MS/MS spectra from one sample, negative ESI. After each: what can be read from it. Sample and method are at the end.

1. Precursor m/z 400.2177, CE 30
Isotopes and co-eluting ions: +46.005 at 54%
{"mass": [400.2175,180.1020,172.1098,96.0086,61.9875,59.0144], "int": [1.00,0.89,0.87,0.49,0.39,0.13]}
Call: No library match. Ranked ion formulas (unconfirmed): C16H34NO10-, score 0.57. Under C16H34NO10-: main product ions: 180.1020 C10H14NO2-, 96.0086 C4H2NO2-, 59.0144 C2H3O2-. It comes off at 291 s.

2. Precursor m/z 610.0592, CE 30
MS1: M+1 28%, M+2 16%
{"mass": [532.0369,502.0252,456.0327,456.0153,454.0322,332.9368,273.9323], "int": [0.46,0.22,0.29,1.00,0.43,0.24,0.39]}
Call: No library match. Ranked ion formulas (unconfirmed): C17H26NO19P2-, score 0.32. It comes off at 283 s.

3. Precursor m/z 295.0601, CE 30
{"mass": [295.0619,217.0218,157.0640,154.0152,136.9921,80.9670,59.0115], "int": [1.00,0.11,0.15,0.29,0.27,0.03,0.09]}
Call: Tentative composition C9H15N2O7S-. Confidence 0.50. It comes off at 292 s.
Annotated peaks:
- 136.9921 C3H5O4S-
- 154.0152 C6H4NO4-
- 217.0218 C7H7NO7-•
- 295.0619 C9H15N2O7S- (precursor)

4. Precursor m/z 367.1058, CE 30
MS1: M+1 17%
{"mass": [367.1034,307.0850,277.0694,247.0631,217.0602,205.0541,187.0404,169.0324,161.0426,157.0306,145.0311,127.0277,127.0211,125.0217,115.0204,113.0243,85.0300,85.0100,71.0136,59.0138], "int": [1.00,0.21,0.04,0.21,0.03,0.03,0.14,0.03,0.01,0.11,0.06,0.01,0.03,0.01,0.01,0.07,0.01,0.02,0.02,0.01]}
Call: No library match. No confident formula. Losses from the precursor: C2H4O2 to 307.0850, C6H10O5 to 205.0541. By mass alone: 113.0243 C5H5O3-, 71.0136 C3H3O2-. It comes off at 285 s.

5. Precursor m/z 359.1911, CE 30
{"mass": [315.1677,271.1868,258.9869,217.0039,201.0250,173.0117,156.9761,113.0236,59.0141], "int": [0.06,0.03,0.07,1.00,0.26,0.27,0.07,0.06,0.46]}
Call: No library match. No confident formula. By mass alone: 113.0236 C5H5O3-, 59.0141 C2H3O2-. The spectrum may be mixed. It comes off at 286 s.

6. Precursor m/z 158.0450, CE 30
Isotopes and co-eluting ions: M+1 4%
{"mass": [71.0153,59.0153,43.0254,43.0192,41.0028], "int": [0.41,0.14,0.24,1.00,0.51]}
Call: C6H8NO4-; most likely C6H9NO4 as [M-H]-. No structure assigned. This scan alone may not settle the call. Confidence 0.89. It comes off at 286 s.
Annotated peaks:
- 41.0028 C2HO-
- 43.0192 C2H3O-

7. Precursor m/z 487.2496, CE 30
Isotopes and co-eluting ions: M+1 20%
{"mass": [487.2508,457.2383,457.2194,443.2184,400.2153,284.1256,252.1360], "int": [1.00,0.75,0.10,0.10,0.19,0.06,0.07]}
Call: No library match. Ranked ion formulas (unconfirmed): C22H40N4O4PS-, score 0.21. Losses from the precursor: CH2O to 457.2383. It comes off at 291 s.

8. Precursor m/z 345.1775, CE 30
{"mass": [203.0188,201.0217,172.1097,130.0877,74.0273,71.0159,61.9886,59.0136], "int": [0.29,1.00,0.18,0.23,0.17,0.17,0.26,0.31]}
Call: Tentative composition C14H25N4O6-. This scan alone may not settle the call. Some main peaks are unassigned, so the spectrum may be mixed. The spectrum may be mixed. It comes off at 289 s.

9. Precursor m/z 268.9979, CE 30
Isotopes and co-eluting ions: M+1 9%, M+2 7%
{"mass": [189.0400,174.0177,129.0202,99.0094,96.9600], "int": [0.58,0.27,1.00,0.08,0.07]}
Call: C7H9O9S-; most likely C7H10O9S as [M-H]-. No structure assigned. Confidence 0.74. It comes off at 283 s.
Annotated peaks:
- 96.9600 HO4S-
- 99.0094 C4H3O3-
- 129.0202 C5H5O4-
- 174.0177 C6H6O6-•
- 189.0400 C7H9O6-
Structure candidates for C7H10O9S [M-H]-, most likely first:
- 0.13 COC1=C(OS(=O)(=O)O)C(=O)OC1C(O)CO (in silico)
- 0.08 COC1=C(OS(=O)(=O)O)C(C(O)CO)OC1=O (in silico)
- 0.79 none of these

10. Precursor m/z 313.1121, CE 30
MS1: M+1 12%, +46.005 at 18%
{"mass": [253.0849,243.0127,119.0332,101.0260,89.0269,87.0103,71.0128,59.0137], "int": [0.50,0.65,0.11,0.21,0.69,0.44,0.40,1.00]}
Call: The ion is C11H21O10-. This scan alone may not settle the call. Some main peaks are unassigned, so the spectrum may be mixed. It comes off at 292 s.

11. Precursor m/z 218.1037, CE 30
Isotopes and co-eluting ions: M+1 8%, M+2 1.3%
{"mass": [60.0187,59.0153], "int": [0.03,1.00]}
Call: The ion is C9H16NO5-. This scan alone may not settle the call. It comes off at 287 s.

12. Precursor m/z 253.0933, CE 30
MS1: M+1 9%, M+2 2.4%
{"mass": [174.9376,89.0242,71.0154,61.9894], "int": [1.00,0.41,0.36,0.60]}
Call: Tentative composition C9H17O8-. Some main peaks are unassigned, so the spectrum may be mixed. It comes off at 291 s.

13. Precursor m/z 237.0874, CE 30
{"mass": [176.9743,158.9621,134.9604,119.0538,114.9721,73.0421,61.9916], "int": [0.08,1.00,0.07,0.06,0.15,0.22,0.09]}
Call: Tentative composition C11H13N2O4-. Some main peaks are unassigned, so the spectrum may be mixed. The spectrum may be mixed. It comes off at 288 s.

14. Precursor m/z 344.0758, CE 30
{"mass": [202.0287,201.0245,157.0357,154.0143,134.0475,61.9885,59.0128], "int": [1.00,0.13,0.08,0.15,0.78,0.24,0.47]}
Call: Tentative composition C11H19ClNO9-. This ion alone may not settle the call. Confidence 0.64. The spectrum may be mixed. It comes off at 282 s.
Annotated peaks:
- 154.0143 C6H4NO4-
- 157.0357 C3H9O7-
- 201.0245 C4H9O9-
- 202.0287 C8H9ClNO3-

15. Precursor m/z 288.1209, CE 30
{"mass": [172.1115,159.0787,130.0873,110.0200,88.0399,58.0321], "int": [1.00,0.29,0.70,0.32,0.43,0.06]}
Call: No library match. No confident formula. Losses from the precursor: C5H7NO3 to 159.0787. By mass alone: 88.0399 C3H6NO2-. It comes off at 287 s.

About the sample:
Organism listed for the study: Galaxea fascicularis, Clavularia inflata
Instrument: ABI Sciex 6600 TripleTOF
Study design: Two symbiotic corals, the stony coral Galaxea fascicularis and the soft coral Clavularia inflata, were exposed to acute heat stress (33 °C for 72 h) or kept at 27 °C. Whole holobiont metabolomes were compared to identify lineage-specific thermal responses.
Preparation in this study: Frozen holobiont ground, extracted with methanol/acetonitrile/water (2:2:1), dried, reconstituted in acetonitrile/water; HILIC (BEH Amide) LC-MS/MS on TripleTOF 6600, IDA, positive and negative modes.
Treatment: control (27 °C)
Material: whole coral holobiont
Method: HILIC, negative mode
Time: 72 h
Dataset: Lineage-Specific Thermal Tolerance Mechanisms in Stony and Soft Corals: Insights from Photophysiology and Metabolomics
